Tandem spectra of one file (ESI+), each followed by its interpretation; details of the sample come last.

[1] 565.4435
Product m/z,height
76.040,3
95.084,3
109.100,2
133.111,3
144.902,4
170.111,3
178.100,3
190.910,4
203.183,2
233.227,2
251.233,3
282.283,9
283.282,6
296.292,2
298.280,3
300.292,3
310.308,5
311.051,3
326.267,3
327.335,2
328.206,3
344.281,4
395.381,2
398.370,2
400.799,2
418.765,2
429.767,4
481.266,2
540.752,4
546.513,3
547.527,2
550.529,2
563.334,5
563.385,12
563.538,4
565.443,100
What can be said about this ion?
Tentative composition C32H62NaO6+. Another ion of the same compound would help confirm this. RT 585 s.

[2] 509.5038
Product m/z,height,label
101.067,7,
122.935,8,
162.909,6,
170.030,8,
175.036,10,
175.092,6,
194.122,8,
226.215,9,
254.216,6,
254.248,100,C16H32NO+
255.253,12,
271.273,24,C16H35N2O+
272.988,11,
280.687,8,
281.298,13,
281.342,10,
282.212,6,
282.275,49,
283.261,6,C18H35O2+
283.291,18,
284.288,6,
299.305,22,C18H39N2O+
300.307,13,
308.826,8,
310.320,15,
314.862,8,
345.137,8,
350.110,7,
378.277,6,
401.374,7,
445.302,6,
452.430,6,
506.358,6,
507.293,7,
507.551,8,
509.505,79,C32H65N2O2+ precursor
Identity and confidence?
Tentative composition C32H65N2O2+. Likely class: Fatty Acyls. RT 585 s.
Structure candidates for C32H64N2O2 [M+H]+, most likely first: N-[2-(tetradecanoylamino)ethyl]hexadecanamide, CCCCCCCCCCCCCCCC(=O)NCCNC(=O)CCCCCCCCCCCCC (0.09); N-[4-(tetradecanoylamino)butyl]tetradecanamide, CCCCCCCCCCCCCC(=O)NCCCCNC(=O)CCCCCCCCCCCCC (0.05); not listed (0.86)

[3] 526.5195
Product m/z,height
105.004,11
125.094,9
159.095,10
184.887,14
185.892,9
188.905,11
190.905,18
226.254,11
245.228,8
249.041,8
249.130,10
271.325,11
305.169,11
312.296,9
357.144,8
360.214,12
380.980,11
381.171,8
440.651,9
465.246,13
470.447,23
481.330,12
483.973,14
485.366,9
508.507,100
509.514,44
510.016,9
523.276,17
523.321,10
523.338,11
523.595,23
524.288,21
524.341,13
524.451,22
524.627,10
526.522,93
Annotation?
Neutral losses: H2O to 508.507. Candidate ion formulas, none certain: C33H68NO3+ 0.54. The first would be C33H67NO3 as [M+H]+. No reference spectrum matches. RT 586 s.

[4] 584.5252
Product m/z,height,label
93.069,5,C7H9+
104.009,5,
137.138,6,
151.150,6,
153.117,6,
169.027,5,
201.168,6,
240.263,8,
252.250,6,
253.270,7,
254.277,5,
270.278,14,C17H36NO+
272.230,6,
298.314,6,
311.315,5,
371.248,6,
414.190,5,
416.988,7,
447.523,5,
466.267,5,
479.354,7,
506.482,9,
507.492,9,
516.075,7,
524.505,100,C33H66NO3+
525.495,14,
537.546,7,
542.909,6,
566.511,18,C35H68NO4+
567.519,30,
568.524,7,
581.271,7,
582.332,6,
582.371,20,
582.873,6,
584.523,50,C35H70NO5+ precursor
What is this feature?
Tentatively the lipid Cer 35:1;O4 (C35H69NO5, [M+H]+). RT 591 s.

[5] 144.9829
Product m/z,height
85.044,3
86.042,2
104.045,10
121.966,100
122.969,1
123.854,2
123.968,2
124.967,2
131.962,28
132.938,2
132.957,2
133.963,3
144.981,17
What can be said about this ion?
Likely inorganic or metal-containing ion. RT 595 s.

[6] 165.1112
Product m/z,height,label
81.038,7,
83.062,17,
84.044,6,
109.076,4,C6H9N2+
121.075,5,
123.080,7,
124.086,98,C6H10N3+
124.115,9,
125.070,12,
125.085,9,
134.062,7,
137.091,6,
138.088,4,
139.082,4,
146.081,4,
147.089,7,
148.089,13,
149.065,5,
149.082,5,
165.112,100,C6H14N4Na+ precursor
Best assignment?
Tentative composition C6H14N4Na+. This scan alone may not settle the call. RT 600 s.

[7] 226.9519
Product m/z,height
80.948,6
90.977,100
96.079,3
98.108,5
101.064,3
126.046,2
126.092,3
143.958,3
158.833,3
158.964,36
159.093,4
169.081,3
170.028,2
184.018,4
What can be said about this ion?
Likely inorganic or metal-containing ion. RT 603 s.

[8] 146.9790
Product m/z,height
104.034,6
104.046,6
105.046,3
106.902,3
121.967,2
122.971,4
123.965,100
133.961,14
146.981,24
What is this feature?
Likely inorganic or metal-containing ion. RT 605 s.

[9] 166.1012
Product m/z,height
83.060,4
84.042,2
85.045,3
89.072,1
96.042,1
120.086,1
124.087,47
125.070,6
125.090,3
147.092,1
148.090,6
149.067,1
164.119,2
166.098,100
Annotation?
Neutral losses: H2O to 148.090. No formula scored well. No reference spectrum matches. RT 606 s.

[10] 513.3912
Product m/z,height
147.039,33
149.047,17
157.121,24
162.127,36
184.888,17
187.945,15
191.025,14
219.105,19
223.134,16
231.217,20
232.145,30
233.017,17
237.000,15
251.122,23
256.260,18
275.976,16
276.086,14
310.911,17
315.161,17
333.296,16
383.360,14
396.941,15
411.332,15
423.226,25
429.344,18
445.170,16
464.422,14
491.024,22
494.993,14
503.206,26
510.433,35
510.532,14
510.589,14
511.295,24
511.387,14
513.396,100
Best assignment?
Tentative composition C33H53O4+. This scan alone may not settle the call. Some main peaks are unassigned, so the spectrum may be mixed. RT 609 s.

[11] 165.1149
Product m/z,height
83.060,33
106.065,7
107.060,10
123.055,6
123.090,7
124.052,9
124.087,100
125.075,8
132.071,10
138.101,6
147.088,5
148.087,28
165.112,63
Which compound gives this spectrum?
Neutral losses: NH3 to 148.087. Fragments with one fitting formula: 106.065 C7H8N+. No formula scored well. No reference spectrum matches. RT 610 s.

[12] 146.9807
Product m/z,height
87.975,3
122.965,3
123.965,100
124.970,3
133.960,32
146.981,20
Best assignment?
Likely inorganic or metal-containing ion. RT 612 s.

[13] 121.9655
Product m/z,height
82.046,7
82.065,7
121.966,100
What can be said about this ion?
Likely inorganic or metal-containing ion. This scan alone may not settle the call. RT 613 s.

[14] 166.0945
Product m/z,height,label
83.061,5,C4H7N2+
84.044,4,C4H6NO+
92.872,3,
96.047,3,
124.087,100,C6H10N3+
125.074,5,
127.124,3,
148.093,8,
149.075,3,
166.098,91,C8H12N3O+ precursor
Annotation?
Ion C8H12N3O+, likely [M+H]+ of C8H11N3O; structure open. RT 613 s.
Structure candidates for C8H11N3O [M+H]+, most likely first: CC(=O)Nc1ccc(C)c(N)n1 (in silico) (0.08); CC(=O)Nc1cc(C)cc(N)n1 (in silico) (0.04); CC(=O)Nc1nc(N)ccc1C (in silico) (0.03); not listed (0.85)

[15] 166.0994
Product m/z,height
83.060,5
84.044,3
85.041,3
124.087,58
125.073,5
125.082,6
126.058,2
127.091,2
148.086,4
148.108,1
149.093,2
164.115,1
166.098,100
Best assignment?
Fragments with one fitting formula: 83.060 C4H7N2+. Candidate ion formulas, none certain: C6H17NO2P+ 0.09. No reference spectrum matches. RT 614 s.

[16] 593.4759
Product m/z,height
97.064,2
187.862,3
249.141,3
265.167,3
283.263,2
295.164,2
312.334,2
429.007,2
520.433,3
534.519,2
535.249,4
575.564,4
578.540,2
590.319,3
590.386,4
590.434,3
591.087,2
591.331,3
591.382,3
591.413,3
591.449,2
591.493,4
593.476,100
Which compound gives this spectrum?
Tentative composition C36H65O6+. This scan alone may not settle the call. RT 615 s.

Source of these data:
Organism: Homo sapiens
Instrument: maXis impact HD
Sample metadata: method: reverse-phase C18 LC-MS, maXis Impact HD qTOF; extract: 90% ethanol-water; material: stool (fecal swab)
Study: American Gut Phase 1 - Metabolomics
